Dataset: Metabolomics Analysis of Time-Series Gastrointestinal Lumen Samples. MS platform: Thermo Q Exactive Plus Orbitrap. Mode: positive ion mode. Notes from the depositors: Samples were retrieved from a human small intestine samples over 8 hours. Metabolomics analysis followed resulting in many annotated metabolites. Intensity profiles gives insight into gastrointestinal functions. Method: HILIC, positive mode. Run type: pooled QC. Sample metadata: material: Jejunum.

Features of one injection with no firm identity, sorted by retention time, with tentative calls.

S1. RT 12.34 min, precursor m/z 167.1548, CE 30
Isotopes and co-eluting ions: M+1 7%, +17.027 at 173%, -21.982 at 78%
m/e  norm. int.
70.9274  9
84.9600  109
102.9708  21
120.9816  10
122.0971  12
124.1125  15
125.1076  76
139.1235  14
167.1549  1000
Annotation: The ion is C10H19N2+. A better scan would help confirm this.

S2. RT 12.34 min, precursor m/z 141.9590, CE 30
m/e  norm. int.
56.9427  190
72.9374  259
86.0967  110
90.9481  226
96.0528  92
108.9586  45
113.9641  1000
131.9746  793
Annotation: Likely inorganic or metal-containing ion.

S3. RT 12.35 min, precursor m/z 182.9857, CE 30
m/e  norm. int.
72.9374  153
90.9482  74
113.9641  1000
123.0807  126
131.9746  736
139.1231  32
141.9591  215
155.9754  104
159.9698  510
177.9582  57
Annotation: Likely inorganic or metal-containing ion.

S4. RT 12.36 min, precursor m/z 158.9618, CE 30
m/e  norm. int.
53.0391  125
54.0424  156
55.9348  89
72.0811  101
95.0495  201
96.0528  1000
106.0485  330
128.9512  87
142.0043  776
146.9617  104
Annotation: No confident match or formula. The spectrum may be mixed.

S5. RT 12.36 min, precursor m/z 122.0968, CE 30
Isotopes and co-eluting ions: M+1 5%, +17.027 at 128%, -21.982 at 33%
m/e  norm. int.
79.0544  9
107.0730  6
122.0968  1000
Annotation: C8H12N+; most likely C8H11N as [M+H]+. No structure assigned. A better scan would help confirm this.
Peak assignments: 122.0968: precursor; 107.0730: C7H9N+•; 79.0544: C6H7+ loss of C2H5N
Possible structures for C8H11N [M+H]+ (probability): 2,4,6-Trimethylpyridine, Cc1cc(C)nc(C)c1 (0.35); not listed (0.65)

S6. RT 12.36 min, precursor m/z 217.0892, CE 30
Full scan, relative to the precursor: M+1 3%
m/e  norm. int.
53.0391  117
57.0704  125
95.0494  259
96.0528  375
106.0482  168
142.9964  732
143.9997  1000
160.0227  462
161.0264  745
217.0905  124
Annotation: Likely magnesium adduct ion: MgC4H16N3O4Na+.

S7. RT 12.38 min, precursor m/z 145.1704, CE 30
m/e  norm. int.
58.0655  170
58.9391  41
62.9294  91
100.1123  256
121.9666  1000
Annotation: Best ion formula, uncertain: C8H21N2+. Much of the strong signal is not assigned to this ion. The spectrum may be mixed.

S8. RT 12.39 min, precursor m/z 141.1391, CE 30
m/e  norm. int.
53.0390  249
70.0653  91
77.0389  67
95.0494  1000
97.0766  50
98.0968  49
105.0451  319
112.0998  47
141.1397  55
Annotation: C8H17N2+; most likely C8H16N2 as [M+H]+. No structure assigned. Much of the strong signal is not assigned to this ion. The spectrum may be mixed.

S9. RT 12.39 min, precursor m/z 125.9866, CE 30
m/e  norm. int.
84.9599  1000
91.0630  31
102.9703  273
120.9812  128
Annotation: Likely calcium adduct ion: CaC3H4NO2+.

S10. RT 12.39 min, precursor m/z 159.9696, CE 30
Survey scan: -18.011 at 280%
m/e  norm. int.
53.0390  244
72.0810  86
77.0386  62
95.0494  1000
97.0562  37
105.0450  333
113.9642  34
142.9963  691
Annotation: No confident match or formula.

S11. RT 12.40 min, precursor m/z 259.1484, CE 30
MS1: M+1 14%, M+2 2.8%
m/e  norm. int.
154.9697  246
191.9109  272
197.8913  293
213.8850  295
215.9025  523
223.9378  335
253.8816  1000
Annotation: Likely inorganic or metal-containing ion. A better scan would help confirm this.

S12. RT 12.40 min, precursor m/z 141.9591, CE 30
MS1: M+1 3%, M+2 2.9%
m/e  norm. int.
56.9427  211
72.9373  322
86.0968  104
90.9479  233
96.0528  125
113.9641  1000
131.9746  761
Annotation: Likely inorganic or metal-containing ion.

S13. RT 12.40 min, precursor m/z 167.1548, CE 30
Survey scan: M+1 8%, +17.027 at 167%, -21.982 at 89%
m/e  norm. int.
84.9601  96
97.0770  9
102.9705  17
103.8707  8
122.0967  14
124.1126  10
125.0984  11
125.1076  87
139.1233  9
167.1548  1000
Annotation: The ion is C10H19N2+.

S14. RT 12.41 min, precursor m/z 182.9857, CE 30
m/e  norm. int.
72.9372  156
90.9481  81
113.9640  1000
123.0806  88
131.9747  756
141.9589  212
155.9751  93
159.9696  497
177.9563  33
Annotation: Likely inorganic or metal-containing ion.

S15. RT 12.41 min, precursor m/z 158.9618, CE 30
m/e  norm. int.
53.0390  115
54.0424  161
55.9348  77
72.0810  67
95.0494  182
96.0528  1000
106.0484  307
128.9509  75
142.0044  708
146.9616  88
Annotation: Unknown. The spectrum may be mixed.

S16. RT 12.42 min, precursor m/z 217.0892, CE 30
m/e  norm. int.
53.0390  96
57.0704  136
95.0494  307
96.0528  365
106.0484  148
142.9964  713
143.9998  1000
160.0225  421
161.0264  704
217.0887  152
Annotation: Likely magnesium adduct ion: MgC4H16N3O4Na+.

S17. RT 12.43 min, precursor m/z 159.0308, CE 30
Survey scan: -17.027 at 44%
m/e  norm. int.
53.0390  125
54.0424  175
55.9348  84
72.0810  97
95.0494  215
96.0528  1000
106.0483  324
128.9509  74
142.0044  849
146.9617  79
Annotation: Losses from the precursor: NH3 to 142.0044. Low-mass fragments fit 95.0494 C6H7O+, 53.0390 C4H5+.

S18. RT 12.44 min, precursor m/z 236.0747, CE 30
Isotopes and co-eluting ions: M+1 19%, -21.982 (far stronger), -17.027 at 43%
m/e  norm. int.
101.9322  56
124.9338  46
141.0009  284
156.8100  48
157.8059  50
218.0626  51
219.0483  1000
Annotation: Best ion formula, uncertain: C12H14NO2S+.
Peak assignments: 219.0483: C12H11O2S+ loss of NH3; 141.0009: C6H5O2S+ loss of C6H9N

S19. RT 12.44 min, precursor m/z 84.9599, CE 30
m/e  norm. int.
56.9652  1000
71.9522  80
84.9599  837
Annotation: Likely inorganic or metal-containing ion. A better scan would help confirm this.

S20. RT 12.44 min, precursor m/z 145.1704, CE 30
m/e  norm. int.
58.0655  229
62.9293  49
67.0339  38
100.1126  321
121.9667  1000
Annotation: Best ion formula, uncertain: C8H21N2+. Much of the strong signal is not assigned to this ion. The spectrum may be mixed.

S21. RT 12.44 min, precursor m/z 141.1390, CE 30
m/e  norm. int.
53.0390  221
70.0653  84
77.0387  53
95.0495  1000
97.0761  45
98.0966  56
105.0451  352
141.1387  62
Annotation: C8H17N2+; most likely C8H16N2 as [M+H]+. No structure assigned. Much of the strong signal is not assigned to this ion. The spectrum may be mixed.

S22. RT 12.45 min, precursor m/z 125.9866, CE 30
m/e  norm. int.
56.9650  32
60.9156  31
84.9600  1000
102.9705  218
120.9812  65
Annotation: Likely calcium adduct ion: CaC3H4NO2+.

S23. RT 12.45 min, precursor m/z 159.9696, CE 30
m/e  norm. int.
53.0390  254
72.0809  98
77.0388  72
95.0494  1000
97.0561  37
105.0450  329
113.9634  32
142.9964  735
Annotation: Unknown. The spectrum may be mixed.

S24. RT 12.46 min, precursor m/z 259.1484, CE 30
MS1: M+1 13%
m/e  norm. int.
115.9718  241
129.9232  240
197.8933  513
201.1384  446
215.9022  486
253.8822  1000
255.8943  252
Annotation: Likely inorganic or metal-containing ion. A better scan would help confirm this.

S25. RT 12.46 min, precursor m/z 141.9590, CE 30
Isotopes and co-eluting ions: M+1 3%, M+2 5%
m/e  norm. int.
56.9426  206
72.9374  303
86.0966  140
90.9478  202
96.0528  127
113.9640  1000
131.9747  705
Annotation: Likely inorganic or metal-containing ion.

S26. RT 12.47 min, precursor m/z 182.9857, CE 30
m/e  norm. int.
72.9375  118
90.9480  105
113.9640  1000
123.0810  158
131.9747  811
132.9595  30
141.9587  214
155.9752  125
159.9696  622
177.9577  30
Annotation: Likely inorganic or metal-containing ion.

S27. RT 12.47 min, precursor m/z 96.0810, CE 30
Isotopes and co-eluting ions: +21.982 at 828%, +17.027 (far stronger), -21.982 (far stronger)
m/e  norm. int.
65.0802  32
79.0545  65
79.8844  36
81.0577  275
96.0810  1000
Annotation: C6H10N+; most likely C6H9N as [M+H]+. No structure assigned.
Peak assignments: 96.0810: precursor; 79.0545: C6H7+ loss of NH3
Possible structures for C6H9N [M+H]+ (probability): 2,5-Dimethyl-1H-pyrrole, Cc1ccc(C)[nH]1 (0.21); 2,4-dimethyl-1H-pyrrole, Cc1c[nH]c(C)c1 (0.08); 2,3-dimethyl-1H-pyrrole, Cc1cc[nH]c1C (0.03); not listed (0.68)

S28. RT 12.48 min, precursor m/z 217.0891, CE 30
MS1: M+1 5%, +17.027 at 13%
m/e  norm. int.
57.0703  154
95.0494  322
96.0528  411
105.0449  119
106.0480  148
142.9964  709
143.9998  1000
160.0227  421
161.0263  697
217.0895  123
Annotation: Likely magnesium adduct ion: MgC4H16N3O4Na+.

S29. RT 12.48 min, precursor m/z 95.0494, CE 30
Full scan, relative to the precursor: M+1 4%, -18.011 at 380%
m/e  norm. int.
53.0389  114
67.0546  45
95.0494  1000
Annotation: C6H7O+; most likely C6H6O as [M+H]+. No structure assigned.
Peak assignments: 95.0494: precursor; 67.0546: C5H7+ loss of CO; 53.0389: C4H5+ loss of C2H2O
Possible structures for C6H6O [M+H]+ (probability): Phenol, Oc1ccccc1 (0.41); bicyclo[2.2.0]hex-5-en-2-one, O=C1CC2C=CC12 (0.04); not listed (0.55)

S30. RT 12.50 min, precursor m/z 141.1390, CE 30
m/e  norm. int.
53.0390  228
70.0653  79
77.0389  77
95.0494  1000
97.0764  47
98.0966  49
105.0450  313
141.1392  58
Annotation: C8H17N2+; most likely C8H16N2 as [M+H]+. No structure assigned. Much of the strong signal is not assigned to this ion. The spectrum may be mixed.

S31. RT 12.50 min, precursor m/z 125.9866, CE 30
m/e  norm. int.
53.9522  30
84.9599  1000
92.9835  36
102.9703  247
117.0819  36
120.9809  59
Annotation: Likely calcium adduct ion: CaC3H4NO2+.

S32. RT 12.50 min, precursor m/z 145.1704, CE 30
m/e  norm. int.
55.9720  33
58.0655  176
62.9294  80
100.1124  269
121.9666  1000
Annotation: Best ion formula, uncertain: C8H21N2+. Much of the strong signal is not assigned to this ion. The spectrum may be mixed.

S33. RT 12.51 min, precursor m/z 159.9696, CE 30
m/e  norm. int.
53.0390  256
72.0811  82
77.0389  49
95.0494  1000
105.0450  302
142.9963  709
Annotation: No confident match or formula. The spectrum may be mixed.

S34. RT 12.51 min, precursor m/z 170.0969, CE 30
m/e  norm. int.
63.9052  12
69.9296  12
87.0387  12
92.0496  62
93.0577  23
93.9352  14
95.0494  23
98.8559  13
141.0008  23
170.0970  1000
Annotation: The ion is C12H12N+.
